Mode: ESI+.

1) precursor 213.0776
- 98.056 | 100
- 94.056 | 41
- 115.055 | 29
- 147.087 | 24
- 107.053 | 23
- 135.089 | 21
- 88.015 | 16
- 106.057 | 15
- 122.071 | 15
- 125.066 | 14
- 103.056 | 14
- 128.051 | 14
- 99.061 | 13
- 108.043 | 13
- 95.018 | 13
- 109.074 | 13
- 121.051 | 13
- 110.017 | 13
By mass alone: 128.051 C9H6N+, 103.056 C8H7+. Formula: undetermined. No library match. tR 343 s.

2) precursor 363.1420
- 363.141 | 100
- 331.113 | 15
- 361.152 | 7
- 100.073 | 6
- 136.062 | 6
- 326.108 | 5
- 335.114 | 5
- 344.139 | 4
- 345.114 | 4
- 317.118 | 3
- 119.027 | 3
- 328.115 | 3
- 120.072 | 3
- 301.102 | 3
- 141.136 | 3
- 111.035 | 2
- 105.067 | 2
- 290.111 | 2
Ion formula probably C17H24NaO7+. tR 352 s.

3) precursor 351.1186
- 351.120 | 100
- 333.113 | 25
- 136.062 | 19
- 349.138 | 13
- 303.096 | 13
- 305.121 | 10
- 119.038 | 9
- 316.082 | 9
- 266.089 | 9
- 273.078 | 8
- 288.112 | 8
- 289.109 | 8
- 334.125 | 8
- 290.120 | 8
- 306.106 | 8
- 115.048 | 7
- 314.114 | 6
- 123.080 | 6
Precursor loses H2O + NH3 to 316.082. Formula: undetermined. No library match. tR 356 s.

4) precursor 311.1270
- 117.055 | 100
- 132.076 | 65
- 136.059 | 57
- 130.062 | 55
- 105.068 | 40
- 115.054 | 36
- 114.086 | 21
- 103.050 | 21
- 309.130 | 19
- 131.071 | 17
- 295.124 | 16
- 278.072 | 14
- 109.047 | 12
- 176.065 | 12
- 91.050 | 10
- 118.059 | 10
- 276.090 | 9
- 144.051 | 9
By mass alone: 117.055 C5H9O3+, 115.054 C9H7+. Formula: undetermined. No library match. tR 357 s.

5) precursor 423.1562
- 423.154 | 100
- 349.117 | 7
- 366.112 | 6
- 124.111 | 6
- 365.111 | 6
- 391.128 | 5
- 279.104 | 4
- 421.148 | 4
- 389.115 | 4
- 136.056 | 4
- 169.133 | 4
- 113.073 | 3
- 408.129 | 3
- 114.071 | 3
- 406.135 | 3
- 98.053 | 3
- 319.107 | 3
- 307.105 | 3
Formula: undetermined. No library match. tR 362 s.

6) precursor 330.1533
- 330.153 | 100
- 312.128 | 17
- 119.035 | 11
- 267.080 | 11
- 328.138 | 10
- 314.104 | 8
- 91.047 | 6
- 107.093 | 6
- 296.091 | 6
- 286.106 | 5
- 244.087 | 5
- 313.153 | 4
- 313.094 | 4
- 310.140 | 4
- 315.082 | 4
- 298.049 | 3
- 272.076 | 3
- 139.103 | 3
Formula: undetermined. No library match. tR 365 s.

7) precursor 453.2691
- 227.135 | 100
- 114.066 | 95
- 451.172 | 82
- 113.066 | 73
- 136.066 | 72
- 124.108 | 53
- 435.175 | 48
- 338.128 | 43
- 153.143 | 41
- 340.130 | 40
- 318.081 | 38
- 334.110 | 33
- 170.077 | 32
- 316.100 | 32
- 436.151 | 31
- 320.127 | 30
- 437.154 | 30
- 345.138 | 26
The ion at 227.135 would be the monomer if this is a proton-bound dimer. By mass alone: 114.066 C4H8N3O+. Formula: undetermined. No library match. tR 367 s.

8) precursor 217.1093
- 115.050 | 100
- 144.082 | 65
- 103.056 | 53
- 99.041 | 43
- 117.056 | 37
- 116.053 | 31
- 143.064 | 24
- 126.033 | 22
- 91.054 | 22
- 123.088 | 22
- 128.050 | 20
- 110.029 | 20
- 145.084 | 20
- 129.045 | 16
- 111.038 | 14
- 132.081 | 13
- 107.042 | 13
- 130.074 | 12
By mass alone: 144.082 C10H10N+, 132.081 C9H10N+, 129.045 C8H5N2+, 128.050 C9H6N+. Formula: undetermined. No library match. tR 368 s.

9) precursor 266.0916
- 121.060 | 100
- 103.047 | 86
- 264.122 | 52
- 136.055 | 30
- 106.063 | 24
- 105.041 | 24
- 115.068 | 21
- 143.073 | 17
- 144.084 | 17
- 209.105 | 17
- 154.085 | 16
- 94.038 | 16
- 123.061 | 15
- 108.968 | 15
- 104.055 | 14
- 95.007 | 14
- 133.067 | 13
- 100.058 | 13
Formula: undetermined. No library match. tR 372 s.

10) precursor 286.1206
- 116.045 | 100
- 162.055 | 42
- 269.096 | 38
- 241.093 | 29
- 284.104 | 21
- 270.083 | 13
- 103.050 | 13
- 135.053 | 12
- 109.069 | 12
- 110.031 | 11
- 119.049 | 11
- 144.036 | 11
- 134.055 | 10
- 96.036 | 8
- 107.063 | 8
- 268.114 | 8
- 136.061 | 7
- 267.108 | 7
Precursor loses NH3 to 269.096. By mass alone: 103.050 C3H7N2O2+. Formula candidates: C12H20N3O3S+ (52% of fragment height). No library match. tR 375 s.

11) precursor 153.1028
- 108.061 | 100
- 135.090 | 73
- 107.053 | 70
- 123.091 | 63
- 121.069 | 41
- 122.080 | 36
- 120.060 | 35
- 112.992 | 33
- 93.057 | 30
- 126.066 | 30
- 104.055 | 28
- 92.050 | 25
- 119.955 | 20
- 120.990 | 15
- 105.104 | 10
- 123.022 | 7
Ion C8H13N2O+, likely [M+H]+ of C8H12N2O; structure open. Much of the strong signal is not assigned to this ion. tR 377 s.

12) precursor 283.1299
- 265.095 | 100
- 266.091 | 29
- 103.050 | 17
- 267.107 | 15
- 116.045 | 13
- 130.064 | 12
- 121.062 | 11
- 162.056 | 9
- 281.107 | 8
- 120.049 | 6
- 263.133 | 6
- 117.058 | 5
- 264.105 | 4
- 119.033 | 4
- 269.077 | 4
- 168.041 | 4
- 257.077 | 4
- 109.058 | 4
By mass alone: 103.050 C3H7N2O2+. Formula candidates: C13H19N2O5+ (60% of fragment height). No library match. tR 378 s.

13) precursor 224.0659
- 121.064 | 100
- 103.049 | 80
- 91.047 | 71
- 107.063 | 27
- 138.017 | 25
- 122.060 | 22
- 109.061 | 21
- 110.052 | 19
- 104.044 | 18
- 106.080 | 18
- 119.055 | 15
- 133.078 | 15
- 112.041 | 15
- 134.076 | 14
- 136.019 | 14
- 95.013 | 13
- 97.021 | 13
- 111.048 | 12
By mass alone: 103.049 C3H7N2O2+, 95.013 C5H3O2+. Formula: undetermined. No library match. tR 379 s.

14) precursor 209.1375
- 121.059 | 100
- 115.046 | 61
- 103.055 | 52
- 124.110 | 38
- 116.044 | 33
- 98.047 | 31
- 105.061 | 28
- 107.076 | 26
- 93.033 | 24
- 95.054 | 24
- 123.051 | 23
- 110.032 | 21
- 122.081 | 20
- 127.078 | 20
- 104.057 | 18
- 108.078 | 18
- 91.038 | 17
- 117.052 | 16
Formula: undetermined. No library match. tR 379 s.

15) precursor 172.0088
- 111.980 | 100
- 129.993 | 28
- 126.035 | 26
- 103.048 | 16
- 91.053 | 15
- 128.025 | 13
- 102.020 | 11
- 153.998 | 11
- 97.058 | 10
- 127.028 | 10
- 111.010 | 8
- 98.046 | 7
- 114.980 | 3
Precursor loses H2O to 153.998. By mass alone: 102.020 C3H4NO3+. Formula: undetermined. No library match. tR 381 s.

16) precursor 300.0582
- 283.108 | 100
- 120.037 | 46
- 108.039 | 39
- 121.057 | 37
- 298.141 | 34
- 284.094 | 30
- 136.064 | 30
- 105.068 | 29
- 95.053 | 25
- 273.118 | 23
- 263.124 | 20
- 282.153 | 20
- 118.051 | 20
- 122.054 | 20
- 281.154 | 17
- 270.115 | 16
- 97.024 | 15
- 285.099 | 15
Formula: undetermined. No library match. tR 382 s.

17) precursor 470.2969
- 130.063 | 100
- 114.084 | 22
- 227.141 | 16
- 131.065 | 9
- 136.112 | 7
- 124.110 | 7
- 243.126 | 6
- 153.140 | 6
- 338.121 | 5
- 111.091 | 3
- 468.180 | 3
By mass alone: 153.140 C9H17N2+, 136.112 C9H14N+. Formula: undetermined. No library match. tR 384 s.

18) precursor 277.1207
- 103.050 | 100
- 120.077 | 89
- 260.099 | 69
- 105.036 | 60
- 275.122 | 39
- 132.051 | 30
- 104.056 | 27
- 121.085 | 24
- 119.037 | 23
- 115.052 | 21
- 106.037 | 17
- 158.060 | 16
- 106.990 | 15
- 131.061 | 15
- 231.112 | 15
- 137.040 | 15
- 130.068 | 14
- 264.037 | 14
By mass alone: 121.085 C5H13O3+. Formula: undetermined. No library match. tR 388 s.

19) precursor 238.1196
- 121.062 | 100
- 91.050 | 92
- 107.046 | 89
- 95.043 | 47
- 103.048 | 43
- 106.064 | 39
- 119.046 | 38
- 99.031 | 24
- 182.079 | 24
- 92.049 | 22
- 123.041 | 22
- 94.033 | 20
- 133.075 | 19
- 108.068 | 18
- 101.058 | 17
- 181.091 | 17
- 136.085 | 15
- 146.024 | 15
By mass alone: 92.049 C6H6N+. Formula candidates: C11H16N3O3+ (71% of fragment height). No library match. tR 388 s.

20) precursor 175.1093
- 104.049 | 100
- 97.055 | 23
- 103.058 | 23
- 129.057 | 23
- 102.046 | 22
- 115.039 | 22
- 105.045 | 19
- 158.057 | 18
By mass alone: 115.039 C5H7O3+, 104.049 C7H6N+. Formula: undetermined. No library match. tR 389 s.

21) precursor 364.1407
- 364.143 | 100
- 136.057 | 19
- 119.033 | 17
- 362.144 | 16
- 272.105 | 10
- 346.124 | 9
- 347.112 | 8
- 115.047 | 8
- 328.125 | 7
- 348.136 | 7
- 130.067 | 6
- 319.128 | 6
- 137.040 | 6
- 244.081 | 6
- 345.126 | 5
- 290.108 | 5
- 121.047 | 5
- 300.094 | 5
Precursor loses NH3 to 347.112. By mass alone: 130.067 C9H8N+. Often a marker: 130.067 (indole methylene); isomers are possible. Formula: undetermined. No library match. tR 391 s.

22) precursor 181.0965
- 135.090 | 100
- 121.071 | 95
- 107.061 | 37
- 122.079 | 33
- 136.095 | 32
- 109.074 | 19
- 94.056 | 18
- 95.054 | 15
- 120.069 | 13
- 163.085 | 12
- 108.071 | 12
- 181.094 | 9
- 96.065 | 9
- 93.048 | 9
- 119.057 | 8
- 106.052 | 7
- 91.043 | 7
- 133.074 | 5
Ion formula probably C9H13N2O2+. The call may need more than this one scan. Much of the strong signal is not assigned to this ion. tR 395 s.

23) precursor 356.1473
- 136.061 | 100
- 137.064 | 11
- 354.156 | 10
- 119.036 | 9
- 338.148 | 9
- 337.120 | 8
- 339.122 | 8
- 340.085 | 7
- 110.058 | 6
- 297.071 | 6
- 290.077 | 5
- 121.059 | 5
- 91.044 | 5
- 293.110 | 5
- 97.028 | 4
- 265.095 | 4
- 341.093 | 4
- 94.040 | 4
Formula: undetermined. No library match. tR 396 s.

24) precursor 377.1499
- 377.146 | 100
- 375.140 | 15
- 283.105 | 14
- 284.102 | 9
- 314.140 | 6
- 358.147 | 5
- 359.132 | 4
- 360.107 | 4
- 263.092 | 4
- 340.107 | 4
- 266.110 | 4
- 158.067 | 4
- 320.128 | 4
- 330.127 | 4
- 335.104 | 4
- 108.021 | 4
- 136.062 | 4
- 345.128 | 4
Precursor loses C3H6 to 335.104. Formula: undetermined. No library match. tR 399 s.

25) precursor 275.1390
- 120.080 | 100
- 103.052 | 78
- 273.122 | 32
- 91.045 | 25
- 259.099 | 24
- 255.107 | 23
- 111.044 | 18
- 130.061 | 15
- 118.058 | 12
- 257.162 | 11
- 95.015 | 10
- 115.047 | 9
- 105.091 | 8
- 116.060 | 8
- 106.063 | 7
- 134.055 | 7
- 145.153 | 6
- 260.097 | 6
By mass alone: 105.091 C5H13O2+. Formula: undetermined. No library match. tR 403 s.

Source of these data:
Organism or sample type: Niallia circulans
Mass spectrometer: micrOTOF-Q II
Preparation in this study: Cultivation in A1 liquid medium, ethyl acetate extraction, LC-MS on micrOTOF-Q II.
Run details: extract: ethyl acetate; material: culture extract; medium: A1 liquid medium
Title: Dataset Creation from GNPS Molcular Networking - LOTE03
